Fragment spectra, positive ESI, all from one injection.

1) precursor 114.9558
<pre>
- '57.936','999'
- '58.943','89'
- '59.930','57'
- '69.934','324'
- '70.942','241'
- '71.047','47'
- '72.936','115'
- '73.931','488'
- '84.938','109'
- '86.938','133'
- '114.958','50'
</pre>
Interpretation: Reads as inorganic or metal-containing ion. (p = 0.80).

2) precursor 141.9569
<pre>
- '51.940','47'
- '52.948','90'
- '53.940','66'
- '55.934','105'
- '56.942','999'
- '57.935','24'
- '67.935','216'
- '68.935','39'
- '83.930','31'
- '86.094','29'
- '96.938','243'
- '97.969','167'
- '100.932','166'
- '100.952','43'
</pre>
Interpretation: Reads as inorganic or metal-containing ion. (p = 0.80).

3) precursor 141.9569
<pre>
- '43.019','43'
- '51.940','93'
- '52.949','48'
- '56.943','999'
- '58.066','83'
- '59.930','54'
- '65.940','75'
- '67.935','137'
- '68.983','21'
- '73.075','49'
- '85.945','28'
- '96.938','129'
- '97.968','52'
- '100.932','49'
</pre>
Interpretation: Reads as inorganic or metal-containing ion. (p = 0.80).

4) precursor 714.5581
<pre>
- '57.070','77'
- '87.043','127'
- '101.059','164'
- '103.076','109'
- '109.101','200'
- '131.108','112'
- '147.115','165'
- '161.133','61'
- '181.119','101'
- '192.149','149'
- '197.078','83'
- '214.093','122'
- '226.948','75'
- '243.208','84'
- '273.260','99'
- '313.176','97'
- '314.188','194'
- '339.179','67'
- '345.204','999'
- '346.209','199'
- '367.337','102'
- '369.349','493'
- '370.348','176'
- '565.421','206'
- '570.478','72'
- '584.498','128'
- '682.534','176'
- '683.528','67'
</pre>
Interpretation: Losses from the precursor: CH4O to 682.534. Small ions: 161.133 C12H17+, 131.108 C7H15O2+, 109.101 C8H13+, 103.076 C5H11O2+, 87.043 C4H7O2+, 57.070 C4H9+. No formula scored well. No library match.

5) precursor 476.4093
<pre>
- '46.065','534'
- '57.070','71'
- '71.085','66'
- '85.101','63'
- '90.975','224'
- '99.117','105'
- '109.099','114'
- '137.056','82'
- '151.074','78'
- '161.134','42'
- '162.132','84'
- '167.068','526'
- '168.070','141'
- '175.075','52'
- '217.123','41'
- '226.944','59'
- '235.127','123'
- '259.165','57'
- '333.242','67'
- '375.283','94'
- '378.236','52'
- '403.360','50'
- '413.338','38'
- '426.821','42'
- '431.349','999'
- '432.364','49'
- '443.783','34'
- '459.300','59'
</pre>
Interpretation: Best ion formula, uncertain: C30H54NO3+. (p = 0.57).
Peak assignments: 46.065: C2H8N+; 57.070: C4H9+; 71.085: C5H11+; 85.101: C6H13+; 99.117: C7H15+; 151.074: C9H11O2+; 175.075: C11H11O2+; 217.123: C14H17O2+; 333.242: C21H33O3+; 431.349: C28H47O3+ loss of C2H7N

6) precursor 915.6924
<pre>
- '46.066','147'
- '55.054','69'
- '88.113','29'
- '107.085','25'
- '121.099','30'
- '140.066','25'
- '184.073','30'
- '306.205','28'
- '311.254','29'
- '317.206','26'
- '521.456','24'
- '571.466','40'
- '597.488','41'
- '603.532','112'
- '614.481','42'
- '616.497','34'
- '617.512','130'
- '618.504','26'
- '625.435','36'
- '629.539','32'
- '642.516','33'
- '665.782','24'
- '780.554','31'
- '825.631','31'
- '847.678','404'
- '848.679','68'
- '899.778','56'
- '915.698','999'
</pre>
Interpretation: Small ions: 107.085 C8H11+, 55.054 C4H7+. No formula scored well. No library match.

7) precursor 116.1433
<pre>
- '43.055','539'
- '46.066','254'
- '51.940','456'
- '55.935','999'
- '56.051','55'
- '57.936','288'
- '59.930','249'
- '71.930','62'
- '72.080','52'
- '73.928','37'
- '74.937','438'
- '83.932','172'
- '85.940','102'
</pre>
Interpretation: C7H18N+; most likely C7H17N as [M+H]+. No structure assigned. Some main peaks are unassigned, so the spectrum may be mixed.

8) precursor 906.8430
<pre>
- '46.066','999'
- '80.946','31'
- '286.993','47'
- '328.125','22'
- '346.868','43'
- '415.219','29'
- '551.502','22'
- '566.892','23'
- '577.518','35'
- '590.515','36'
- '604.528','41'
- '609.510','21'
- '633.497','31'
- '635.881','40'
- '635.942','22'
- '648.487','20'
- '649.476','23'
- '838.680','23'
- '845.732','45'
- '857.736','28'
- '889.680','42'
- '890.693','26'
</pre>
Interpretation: Best ion formula, uncertain: C57H112NO6+. (p = 0.57).

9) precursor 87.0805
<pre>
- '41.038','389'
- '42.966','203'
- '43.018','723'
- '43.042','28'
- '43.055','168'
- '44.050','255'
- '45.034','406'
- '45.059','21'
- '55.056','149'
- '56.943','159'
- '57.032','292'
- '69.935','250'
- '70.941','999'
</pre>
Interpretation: C5H11O+; most likely C5H10O as [M+H]+. No structure assigned. Some main peaks are unassigned, so the spectrum may be mixed.

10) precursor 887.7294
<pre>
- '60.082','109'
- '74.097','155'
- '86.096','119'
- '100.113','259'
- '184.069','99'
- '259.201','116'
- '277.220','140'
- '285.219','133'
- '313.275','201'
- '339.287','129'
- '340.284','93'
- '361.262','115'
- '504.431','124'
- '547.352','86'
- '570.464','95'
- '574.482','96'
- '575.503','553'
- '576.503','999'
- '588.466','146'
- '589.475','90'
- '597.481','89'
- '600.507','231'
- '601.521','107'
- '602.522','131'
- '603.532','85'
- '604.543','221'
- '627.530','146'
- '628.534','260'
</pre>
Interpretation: Small ions: 100.113 C6H14N+, 86.096 C5H12N+, 74.097 C4H12N+. No formula scored well. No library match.

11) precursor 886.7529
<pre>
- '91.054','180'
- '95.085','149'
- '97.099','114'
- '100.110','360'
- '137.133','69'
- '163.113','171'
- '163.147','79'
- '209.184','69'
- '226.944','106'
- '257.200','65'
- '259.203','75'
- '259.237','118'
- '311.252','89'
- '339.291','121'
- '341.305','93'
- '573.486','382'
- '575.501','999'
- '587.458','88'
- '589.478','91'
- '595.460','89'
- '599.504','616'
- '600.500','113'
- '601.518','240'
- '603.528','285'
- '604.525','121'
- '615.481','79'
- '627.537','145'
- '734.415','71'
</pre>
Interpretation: Small ions: 137.133 C10H17+, 95.085 C7H11+, 91.054 C7H7+. No formula scored well. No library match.

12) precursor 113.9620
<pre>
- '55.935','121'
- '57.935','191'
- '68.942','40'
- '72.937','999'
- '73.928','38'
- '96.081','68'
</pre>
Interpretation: Reads as inorganic or metal-containing ion. (p = 0.80).

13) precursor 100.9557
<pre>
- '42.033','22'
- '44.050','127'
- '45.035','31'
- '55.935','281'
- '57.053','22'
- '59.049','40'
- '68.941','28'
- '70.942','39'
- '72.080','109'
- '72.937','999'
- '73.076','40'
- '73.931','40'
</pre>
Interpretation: Losses from the precursor: CH3NO to 55.935. No formula scored well. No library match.

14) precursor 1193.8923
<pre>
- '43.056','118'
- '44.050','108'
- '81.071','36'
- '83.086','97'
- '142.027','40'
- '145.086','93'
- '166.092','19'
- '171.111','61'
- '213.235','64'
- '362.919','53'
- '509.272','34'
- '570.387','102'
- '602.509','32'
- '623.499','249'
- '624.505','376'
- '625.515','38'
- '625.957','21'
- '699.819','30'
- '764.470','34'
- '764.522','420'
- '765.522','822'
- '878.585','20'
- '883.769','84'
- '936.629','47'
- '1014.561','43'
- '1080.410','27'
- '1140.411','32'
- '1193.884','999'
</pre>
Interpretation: Small ions: 83.086 C6H11+, 44.050 C2H6N+. No formula scored well. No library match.

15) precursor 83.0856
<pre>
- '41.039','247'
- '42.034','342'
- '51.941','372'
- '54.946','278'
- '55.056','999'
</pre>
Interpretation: Composition C6H11+; not identified further. A better scan would help confirm this.

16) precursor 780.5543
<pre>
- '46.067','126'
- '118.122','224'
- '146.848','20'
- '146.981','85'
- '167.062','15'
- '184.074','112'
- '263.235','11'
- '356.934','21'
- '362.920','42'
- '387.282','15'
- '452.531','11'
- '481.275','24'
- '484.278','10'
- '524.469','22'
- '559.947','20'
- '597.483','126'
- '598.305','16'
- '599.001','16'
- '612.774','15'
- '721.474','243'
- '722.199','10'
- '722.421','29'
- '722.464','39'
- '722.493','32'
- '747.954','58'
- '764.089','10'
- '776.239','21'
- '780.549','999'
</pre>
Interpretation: Likely the lipid PC 36:5 (C44H78NO8P, [M+H]+). (p = 0.77).
Peak assignments: 118.122: C6H16NO+; 263.235: C18H31O+; 484.278: C25H43NO6P+; 524.469: C32H62NO4+; 721.474: C41H70O8P+ loss of C3H9N; 780.549: C44H79NO8P+ (precursor)

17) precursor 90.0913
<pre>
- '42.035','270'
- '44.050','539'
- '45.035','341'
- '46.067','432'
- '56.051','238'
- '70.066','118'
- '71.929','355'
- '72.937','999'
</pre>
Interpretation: C4H12NO+; most likely C4H11NO as [M+H]+. No structure assigned. Some main peaks are unassigned, so the spectrum may be mixed.

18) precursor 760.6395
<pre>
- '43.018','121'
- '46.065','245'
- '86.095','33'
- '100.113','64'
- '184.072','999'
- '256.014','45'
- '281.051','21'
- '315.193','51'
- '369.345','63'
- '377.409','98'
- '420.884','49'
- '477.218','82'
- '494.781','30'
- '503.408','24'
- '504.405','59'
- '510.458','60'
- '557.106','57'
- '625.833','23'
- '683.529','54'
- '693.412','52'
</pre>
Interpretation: Small ions: 100.113 C6H14N+, 46.065 C2H8N+, 43.018 C2H3O+. No formula scored well. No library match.

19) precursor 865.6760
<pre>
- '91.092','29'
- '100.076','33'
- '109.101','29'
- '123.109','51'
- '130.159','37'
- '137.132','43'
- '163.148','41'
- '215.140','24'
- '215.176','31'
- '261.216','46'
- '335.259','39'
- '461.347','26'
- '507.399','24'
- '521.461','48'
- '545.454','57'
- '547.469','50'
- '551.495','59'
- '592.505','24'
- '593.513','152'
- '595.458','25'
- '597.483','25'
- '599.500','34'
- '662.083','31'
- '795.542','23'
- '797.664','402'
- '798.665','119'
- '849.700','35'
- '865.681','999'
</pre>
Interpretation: Small ions: 163.148 C12H19+, 130.159 C8H20N+, 109.101 C8H13+, 100.076 C5H10NO+. No formula scored well. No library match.

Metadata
Source: Homo sapiens
Instrument: 6545 Q-TOF LC/MS
Study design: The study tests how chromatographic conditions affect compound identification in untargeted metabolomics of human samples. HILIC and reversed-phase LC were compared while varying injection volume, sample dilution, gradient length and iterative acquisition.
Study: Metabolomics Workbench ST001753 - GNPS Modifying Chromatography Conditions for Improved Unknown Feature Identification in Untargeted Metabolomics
Keywords: GNPS
